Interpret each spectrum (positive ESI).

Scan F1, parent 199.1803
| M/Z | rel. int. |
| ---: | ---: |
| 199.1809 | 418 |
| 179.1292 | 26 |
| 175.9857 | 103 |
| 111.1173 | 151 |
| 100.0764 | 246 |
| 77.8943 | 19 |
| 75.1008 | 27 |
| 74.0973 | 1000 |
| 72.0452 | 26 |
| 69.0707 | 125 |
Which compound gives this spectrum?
Small ions: 111.1173 C8H15+, 100.0764 C5H10NO+, 74.0973 C4H12N+, 69.0707 C5H9+. No formula scored well. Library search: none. Eluted at 17.3 min.

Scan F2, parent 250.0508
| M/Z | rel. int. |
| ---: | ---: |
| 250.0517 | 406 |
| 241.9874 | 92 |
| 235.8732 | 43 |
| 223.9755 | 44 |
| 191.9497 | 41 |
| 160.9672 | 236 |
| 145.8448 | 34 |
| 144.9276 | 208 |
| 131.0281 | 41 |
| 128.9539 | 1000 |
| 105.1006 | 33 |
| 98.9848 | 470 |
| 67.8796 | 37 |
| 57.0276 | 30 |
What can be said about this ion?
Reads as inorganic or metal-containing ion. This scan alone may not settle the call. Eluted at 17.2 min.

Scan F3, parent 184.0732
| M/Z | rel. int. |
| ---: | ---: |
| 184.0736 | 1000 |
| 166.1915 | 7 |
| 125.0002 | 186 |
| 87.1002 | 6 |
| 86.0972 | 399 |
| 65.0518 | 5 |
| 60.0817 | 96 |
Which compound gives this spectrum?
Small ions: 86.0972 C5H12N+, 60.0817 C3H10N+. No formula scored well. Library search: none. Eluted at 17.5 min.

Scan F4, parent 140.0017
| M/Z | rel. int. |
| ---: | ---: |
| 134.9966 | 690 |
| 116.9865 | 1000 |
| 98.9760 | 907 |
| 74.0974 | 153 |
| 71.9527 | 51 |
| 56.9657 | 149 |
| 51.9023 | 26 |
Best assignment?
Reads as inorganic or metal-containing ion. Eluted at 17.5 min.

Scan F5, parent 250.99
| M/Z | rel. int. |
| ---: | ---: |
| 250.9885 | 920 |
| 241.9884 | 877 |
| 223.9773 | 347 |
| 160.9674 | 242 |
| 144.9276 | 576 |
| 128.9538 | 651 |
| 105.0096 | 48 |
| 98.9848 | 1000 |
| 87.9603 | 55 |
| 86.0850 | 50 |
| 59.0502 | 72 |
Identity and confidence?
Reads as inorganic or metal-containing ion. Eluted at 17.2 min.

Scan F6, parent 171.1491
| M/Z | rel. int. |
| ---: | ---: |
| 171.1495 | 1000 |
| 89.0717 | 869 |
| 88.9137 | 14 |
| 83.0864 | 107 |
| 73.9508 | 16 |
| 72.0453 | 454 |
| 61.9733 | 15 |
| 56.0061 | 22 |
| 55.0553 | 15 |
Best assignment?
Small ions: 89.0717 C3H9N2O+, 83.0864 C6H11+, 72.0453 C3H6NO+. No formula scored well. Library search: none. Eluted at 17.3 min.

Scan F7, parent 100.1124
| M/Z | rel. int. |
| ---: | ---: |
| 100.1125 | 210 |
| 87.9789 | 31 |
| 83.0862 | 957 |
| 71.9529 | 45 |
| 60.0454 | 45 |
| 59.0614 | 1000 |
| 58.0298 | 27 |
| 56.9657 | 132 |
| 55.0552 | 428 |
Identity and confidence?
Small ions: 83.0862 C6H11+, 55.0552 C4H7+. No formula scored well. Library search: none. Eluted at 17.5 min.

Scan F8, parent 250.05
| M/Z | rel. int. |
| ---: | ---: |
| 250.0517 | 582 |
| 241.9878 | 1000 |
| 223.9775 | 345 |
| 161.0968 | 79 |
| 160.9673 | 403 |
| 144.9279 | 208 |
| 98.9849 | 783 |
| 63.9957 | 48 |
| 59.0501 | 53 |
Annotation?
Reads as inorganic or metal-containing ion. Eluted at 17.5 min.

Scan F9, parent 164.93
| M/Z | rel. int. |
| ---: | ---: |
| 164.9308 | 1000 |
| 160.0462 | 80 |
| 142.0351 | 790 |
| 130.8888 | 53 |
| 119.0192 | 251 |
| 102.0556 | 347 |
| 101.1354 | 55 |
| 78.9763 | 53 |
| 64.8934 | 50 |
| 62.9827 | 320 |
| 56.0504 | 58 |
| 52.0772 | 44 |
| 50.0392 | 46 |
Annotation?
No formula scored well. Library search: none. Eluted at 17.6 min.

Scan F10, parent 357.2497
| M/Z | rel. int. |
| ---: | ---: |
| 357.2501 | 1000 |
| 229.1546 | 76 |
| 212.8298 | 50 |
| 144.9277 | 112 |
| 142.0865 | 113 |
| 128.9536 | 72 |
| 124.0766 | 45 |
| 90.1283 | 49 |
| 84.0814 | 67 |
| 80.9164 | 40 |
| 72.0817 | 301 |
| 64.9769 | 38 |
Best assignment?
Small ions: 124.0766 C7H10NO+, 84.0814 C5H10N+, 72.0817 C4H10N+. No formula scored well. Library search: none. Eluted at 17.3 min.

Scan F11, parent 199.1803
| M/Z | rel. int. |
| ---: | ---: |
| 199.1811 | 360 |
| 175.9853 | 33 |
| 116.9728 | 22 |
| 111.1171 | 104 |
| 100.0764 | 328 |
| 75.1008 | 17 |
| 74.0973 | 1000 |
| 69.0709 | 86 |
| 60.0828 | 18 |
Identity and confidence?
Small ions: 111.1171 C8H15+, 100.0764 C5H10NO+, 74.0973 C4H12N+, 69.0709 C5H9+. No formula scored well. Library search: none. Eluted at 17.5 min.

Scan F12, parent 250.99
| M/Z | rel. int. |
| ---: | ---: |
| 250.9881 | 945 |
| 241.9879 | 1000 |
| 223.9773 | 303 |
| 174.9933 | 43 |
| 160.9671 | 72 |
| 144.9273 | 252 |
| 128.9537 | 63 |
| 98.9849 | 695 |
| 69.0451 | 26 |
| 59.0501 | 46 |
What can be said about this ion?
Reads as inorganic or metal-containing ion. Eluted at 17.6 min.

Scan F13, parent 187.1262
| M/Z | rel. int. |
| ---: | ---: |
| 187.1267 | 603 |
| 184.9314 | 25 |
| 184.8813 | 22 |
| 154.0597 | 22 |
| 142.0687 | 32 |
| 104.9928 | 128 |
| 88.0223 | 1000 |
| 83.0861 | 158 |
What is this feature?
Small ions: 83.0861 C6H11+. No formula scored well. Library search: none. Eluted at 17.6 min.

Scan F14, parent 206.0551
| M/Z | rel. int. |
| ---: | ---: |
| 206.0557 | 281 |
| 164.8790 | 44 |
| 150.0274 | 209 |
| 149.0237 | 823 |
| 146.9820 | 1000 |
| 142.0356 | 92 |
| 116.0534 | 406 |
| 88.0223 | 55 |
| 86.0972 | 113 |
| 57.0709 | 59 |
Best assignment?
No formula scored well. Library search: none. Eluted at 17.4 min.

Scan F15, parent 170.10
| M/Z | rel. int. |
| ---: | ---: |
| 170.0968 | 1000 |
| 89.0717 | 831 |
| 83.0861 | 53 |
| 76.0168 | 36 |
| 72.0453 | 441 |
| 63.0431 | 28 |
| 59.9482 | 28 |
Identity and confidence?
Small ions: 89.0717 C3H9N2O+, 83.0861 C6H11+. No formula scored well. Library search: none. Eluted at 17.6 min.

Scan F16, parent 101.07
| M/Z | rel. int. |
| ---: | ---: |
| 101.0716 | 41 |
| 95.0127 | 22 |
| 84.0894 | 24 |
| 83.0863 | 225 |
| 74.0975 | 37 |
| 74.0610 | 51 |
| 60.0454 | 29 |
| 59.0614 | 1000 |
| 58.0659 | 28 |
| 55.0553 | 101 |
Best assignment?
Small ions: 74.0610 C3H8NO+, 59.0614 C2H7N2+. No formula scored well. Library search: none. Eluted at 17.3 min.

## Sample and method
Source: Microbacterium_sp
Mass spectrometer: Q Exactive
Preparation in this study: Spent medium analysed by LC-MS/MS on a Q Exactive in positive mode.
Strain: URHA0036
Treatment: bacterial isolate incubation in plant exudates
Material: spent medium
Method: Q Exactive, positive mode, LC-MS/MS
Dataset: Avena isolates exudates uptake
Keywords: Avena, isolates, exudates, uptake
